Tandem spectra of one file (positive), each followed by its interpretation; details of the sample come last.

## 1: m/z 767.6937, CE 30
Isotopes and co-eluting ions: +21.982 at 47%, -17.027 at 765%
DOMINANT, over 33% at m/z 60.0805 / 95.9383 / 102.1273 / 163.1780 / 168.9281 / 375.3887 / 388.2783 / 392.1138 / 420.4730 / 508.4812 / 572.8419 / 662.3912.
Best ion formula, uncertain: C47H92NO6+. What was isolated is the M+1 isotope of that ion. It comes off at 1402 s.

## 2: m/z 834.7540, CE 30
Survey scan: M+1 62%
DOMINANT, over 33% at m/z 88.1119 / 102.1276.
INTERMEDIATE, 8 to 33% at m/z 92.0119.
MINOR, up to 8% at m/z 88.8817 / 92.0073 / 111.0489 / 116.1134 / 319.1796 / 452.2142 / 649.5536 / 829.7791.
Best ion formula, uncertain: C52H100NO6+. A better scan would help confirm this. Confidence 0.82. It comes off at 1403 s.

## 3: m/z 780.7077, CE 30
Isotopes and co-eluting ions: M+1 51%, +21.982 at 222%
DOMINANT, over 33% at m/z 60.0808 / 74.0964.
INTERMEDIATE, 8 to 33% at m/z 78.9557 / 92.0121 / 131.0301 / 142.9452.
Best ion formula, uncertain: C48H94NO6+. Confidence 0.54. It comes off at 1404 s.

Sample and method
Species: Mus musculus
Instrument: Thermo Q Exactive Orbitrap
Time: 96 h
Material: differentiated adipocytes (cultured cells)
Dose: 100 uM
Genotype: wild type
Treatment: branched-chain fatty acid mix (iso-FA 16:0, iso-FA 17:0, anteiso-FA 17:0)
Strain: 3T3-L1
Project: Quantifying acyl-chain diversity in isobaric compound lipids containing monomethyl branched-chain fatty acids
